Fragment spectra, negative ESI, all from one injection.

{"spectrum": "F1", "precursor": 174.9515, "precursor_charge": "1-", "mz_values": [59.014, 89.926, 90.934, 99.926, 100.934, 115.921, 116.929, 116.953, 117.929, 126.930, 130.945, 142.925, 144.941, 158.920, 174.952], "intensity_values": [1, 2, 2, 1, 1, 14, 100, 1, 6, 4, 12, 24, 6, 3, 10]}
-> Likely inorganic or metal-containing ion. RT 11.3 min. CE 40.

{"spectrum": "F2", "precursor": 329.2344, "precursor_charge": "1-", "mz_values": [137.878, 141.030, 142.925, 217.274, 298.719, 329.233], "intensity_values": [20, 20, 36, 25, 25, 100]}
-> Tentative composition C18H33O5-. Some main peaks are unassigned, so the spectrum may be mixed. RT 11.2 min. CE 40.

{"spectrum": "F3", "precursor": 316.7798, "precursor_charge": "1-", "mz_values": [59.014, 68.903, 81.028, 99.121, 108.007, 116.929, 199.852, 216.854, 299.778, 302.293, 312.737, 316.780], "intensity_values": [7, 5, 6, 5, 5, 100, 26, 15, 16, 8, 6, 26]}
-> Likely inorganic or metal-containing ion. RT 11.2 min. CE 40.

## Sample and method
Source: Mus musculus
Acquired on: Thermo Q Exactive HF hybrid Orbitrap
Genotype: FMR1 knockout
Material: anterior cingulate cortex
This injection: chromatography: Reversed phase; Thermo Hypersil GOLD aQ (100 x 2.1mm,1.9um); sample source: Anterior Cingulate Cortex
Dataset: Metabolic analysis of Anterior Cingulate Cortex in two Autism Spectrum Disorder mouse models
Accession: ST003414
